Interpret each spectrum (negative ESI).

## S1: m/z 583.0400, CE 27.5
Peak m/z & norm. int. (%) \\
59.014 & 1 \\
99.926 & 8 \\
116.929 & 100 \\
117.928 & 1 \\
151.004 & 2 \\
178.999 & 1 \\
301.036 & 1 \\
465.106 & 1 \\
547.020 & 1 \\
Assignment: Reads as inorganic or metal-containing ion.

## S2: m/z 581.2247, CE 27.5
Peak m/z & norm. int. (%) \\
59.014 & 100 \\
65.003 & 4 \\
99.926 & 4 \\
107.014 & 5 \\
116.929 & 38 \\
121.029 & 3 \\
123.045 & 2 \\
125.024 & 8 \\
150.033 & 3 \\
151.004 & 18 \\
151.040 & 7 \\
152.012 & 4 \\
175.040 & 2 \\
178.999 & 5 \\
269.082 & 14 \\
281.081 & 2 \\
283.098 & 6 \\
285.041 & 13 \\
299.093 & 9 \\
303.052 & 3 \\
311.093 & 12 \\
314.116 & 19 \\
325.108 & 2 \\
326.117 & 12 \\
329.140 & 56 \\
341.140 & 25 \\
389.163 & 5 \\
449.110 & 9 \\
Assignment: Best ion formula, uncertain: C28H37O13-.
Peaks: 59.014 C2H3O2- | 125.024 C6H5O3- | 151.040 C8H7O3- | 269.082 C16H13O4- | 283.098 C17H15O4- | 285.041 C15H9O6- | 299.093 C17H15O5- | 311.093 C18H15O5- | 314.116 C18H18O5-• | 326.117 C19H18O5-• | 329.140 C19H21O5- | 341.140 C20H21O5- | 389.163 C21H25O7- | 449.110 C21H21O11-

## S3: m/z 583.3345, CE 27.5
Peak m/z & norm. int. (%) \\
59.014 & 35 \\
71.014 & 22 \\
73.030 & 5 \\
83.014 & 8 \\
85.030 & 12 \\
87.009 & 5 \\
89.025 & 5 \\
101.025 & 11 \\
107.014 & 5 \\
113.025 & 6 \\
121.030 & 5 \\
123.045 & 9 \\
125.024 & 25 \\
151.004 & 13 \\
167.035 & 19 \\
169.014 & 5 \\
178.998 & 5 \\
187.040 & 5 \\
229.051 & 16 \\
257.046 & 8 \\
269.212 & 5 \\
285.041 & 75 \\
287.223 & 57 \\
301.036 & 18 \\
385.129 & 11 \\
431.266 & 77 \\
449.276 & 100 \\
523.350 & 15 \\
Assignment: Fragments with one fitting formula: 125.024 C6H5O3-, 123.045 C7H7O2-, 113.025 C5H5O3-, 101.025 C4H5O3-, 89.025 C3H5O3-, 87.009 C3H3O3-, 85.030 C4H5O2-, 83.014 C4H3O2-, 73.030 C3H5O2-, 71.014 C3H3O2-, 59.014 C2H3O2-. Candidate ion formulas, none certain: C28H47N4O9- (96% of fragment height). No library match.

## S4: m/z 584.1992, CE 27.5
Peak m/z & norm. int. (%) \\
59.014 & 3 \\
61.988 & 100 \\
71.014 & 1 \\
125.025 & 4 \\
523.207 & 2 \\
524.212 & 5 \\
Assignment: Candidate ion formulas, none certain: C26H34NO14- (100% of fragment height). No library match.

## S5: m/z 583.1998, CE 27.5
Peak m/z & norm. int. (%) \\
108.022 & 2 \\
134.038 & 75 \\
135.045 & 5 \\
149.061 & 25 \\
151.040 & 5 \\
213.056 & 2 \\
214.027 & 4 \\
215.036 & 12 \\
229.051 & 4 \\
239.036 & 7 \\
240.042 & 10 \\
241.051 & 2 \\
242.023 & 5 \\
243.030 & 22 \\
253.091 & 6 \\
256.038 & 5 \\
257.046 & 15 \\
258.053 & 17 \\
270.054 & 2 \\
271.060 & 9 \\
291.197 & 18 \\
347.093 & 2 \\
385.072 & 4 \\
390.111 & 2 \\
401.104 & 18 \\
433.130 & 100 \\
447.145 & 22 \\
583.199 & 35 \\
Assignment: Candidate ion formulas, none certain: C31H35O9S- (97% of fragment height); C34H31O9- (97% of fragment height). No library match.

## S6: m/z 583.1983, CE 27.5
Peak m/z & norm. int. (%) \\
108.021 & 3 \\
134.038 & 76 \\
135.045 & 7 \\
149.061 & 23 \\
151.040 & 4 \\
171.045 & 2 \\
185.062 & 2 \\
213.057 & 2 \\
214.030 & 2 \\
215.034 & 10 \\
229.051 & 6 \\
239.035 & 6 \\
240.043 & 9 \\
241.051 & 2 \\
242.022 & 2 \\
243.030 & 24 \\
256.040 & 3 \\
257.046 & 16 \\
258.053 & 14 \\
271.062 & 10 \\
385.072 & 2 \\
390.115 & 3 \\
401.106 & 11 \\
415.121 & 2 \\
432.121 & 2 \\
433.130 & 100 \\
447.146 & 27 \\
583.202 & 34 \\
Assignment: Candidate ion formulas, none certain: C22H35N2O16- (96% of fragment height). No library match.

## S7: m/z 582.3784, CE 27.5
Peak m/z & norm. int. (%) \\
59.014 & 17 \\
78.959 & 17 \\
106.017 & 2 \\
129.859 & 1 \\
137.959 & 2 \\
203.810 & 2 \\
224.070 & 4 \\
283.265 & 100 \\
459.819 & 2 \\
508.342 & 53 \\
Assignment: Tentatively the lipid LPC 18:0 (C26H54NO7P, [M+CH3COO]-).
Peaks: 59.014 C2H3O2- | 78.959 O3P- | 283.265 C18H35O2- | 508.342 C25H51NO7P-

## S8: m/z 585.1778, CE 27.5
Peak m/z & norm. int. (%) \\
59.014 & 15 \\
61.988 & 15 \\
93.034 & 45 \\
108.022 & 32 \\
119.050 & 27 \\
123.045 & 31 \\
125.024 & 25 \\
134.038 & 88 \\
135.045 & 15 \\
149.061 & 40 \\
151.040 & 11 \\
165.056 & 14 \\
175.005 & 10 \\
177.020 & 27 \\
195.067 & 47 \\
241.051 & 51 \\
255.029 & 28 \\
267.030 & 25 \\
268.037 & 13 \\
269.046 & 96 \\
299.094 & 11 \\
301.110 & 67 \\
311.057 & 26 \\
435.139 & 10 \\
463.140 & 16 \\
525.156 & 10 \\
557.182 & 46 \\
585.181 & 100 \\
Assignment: Mass differences fit C2H4O2 to 525.156. Candidate ion formulas, none certain: C21H33N2O17- (100% of fragment height). Under C21H33N2O17-: peaks explained: 557.182 C20H33N2O16-, 525.156 C19H29N2O15-, 463.140 C14H27N2O15-, 269.046 C15H9O5-, 241.051 C14H9O4-, 195.067 C10H11O4-, 177.020 C9H5O4-, 165.056 C9H9O3-, 151.040 C8H7O3-, 149.061 C9H9O2-, 135.045 C8H7O2-, 125.024 C6H5O3-, 123.045 C7H7O2-, 119.050 C8H7O-, 93.034 C6H5O-, 59.014 C2H3O2-. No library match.

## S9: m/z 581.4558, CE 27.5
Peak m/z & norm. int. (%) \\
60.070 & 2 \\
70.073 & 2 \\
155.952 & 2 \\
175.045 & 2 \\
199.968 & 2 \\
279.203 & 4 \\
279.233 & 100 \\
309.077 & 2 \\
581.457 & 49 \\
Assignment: Best ion formula, uncertain: C38H61O4-.
Ranked candidates for C38H62O4 [M-H]-: 14% CCC=CCC=CCC=CCC=CC(CCCCCC(=O)O)OC(=O)CCCCCCCC=CCC=CCCCCC | 86% none of these
Peaks: 279.233 C18H31O2- | 581.457 C38H61O4- precursor

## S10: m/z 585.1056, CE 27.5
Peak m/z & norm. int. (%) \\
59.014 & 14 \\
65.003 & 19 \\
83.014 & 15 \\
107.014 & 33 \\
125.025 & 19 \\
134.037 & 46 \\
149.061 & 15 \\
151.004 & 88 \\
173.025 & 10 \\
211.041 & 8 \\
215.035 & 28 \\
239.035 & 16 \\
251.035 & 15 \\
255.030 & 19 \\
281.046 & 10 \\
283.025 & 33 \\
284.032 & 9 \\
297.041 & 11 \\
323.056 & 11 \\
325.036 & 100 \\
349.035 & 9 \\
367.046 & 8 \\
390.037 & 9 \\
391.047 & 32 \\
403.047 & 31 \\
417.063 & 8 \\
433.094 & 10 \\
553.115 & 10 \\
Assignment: Fragments with one fitting formula: 125.025 C6H5O3-, 83.014 C4H3O2-, 59.014 C2H3O2-. Candidate ion formulas, none certain: C19H25N2O19- (100% of fragment height); C31H21O12- (100% of fragment height). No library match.

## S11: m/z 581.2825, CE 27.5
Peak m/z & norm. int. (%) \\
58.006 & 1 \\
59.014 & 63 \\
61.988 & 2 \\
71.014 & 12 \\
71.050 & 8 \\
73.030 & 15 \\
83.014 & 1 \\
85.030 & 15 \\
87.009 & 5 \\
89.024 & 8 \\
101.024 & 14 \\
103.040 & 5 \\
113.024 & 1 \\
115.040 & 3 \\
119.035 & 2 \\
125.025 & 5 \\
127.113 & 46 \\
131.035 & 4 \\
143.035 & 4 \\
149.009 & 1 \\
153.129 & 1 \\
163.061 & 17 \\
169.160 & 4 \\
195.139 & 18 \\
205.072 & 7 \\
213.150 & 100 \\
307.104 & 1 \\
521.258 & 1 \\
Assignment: Best ion formula, uncertain: C26H45O14-.
Peaks: 59.014 C2H3O2- | 71.014 C3H3O2- | 71.050 C4H7O- | 73.030 C3H5O2- | 85.030 C4H5O2- | 87.009 C3H3O3- | 89.024 C3H5O3- | 101.024 C4H5O3- | 103.040 C4H7O3- | 125.025 C6H5O3- | 127.113 C8H15O- | 143.035 C6H7O4- | 163.061 C6H11O5- | 195.139 C12H19O2- | 205.072 C8H13O6- | 213.150 C12H21O3-

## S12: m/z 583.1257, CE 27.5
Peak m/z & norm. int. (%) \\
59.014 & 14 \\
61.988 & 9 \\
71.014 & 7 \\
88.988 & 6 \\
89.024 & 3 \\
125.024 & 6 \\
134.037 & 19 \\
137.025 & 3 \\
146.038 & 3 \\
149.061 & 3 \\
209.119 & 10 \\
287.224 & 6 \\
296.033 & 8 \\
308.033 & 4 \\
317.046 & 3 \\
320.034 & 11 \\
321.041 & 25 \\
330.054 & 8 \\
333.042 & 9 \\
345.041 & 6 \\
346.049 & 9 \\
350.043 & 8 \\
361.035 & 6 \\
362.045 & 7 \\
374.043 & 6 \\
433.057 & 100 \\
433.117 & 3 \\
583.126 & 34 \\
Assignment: Fragments with one fitting formula: 125.024 C6H5O3-, 71.014 C3H3O2-, 59.014 C2H3O2-. Candidate ion formulas, none certain: C32H23O11- (92% of fragment height). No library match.

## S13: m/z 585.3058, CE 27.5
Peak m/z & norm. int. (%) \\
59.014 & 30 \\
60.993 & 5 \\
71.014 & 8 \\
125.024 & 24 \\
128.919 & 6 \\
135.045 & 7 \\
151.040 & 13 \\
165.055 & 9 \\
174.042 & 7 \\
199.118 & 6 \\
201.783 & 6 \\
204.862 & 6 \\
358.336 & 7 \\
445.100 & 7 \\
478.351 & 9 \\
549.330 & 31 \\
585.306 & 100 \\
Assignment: Mass differences fit HCl to 549.330. Fragments with one fitting formula: 174.042 C7H4N5O-, 125.024 C6H5O3-, 71.014 C3H3O2-, 59.014 C2H3O2-. Formula: undetermined. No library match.

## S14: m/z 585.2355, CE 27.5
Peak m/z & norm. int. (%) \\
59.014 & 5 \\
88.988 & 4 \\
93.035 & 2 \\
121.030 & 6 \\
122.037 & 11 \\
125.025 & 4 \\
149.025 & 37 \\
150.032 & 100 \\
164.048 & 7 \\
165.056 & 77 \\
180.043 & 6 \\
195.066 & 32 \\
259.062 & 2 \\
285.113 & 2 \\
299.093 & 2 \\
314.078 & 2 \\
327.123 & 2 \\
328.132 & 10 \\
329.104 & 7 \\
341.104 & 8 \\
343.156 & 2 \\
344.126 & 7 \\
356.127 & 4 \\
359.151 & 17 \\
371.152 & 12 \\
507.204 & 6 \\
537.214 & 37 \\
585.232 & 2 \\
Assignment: Tentatively COc1cc(C(O)C(CO)Oc2c(OC)cc(C3Oc4c(OC)cc(CCCO)cc4C3CO)cc2OC)ccc1O or a related isomer (C31H38O11, [M-H]-).
Ranked candidates for C31H38O11 [M-H]-: 28% COc1cc(C(O)C(CO)Oc2c(OC)cc(C3Oc4c(OC)cc(CCCO)cc4C3CO)cc2OC)ccc1O | 72% none of these
Peaks: 59.014 C2H3O2- | 88.988 C2HO4- | 121.030 C7H5O2- | 122.037 C7H6O2-• | 149.025 C8H5O3- | 150.032 C8H6O3-• | 165.056 C9H9O3- | 195.066 C10H11O4- | 329.104 C18H17O6- | 341.104 C19H17O6- | 359.151 C20H23O6- | 371.152 C21H23O6- | 507.204 C29H31O8- | 537.214 C30H33O9- | 585.232 C31H37O11- precursor

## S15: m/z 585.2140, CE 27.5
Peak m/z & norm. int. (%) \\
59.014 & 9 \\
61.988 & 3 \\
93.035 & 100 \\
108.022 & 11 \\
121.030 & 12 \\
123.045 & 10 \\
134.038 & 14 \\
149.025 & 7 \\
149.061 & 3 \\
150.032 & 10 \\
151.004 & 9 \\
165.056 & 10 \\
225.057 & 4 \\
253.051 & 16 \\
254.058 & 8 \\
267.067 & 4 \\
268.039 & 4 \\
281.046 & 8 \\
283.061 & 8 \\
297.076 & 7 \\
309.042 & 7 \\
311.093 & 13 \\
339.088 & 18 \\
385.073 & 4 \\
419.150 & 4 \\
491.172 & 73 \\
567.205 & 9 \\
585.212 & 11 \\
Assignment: Candidate ion formulas, none certain: C34H33O9- (96% of fragment height); C22H37N2O16- (96% of fragment height). Top candidate: [M-H]- of C34H34O9. Under C34H33O9-: assigned ions: 567.205 C34H31O8-, 491.172 C28H27O8-, 419.150 C25H23O6-, 339.088 C19H15O6-, 311.093 C18H15O5-, 309.042 C17H9O6-, 283.061 C16H11O5-, 281.046 C16H9O5-, 253.051 C15H9O4-, 165.056 C9H9O3-, 149.025 C8H5O3-, 123.045 C7H7O2-, 121.030 C7H5O2-, 93.035 C6H5O-, 59.014 C2H3O2-. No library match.

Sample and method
Organism listed for the study: Cercis glabra
Mass spectrometer: Q Exactive
Title: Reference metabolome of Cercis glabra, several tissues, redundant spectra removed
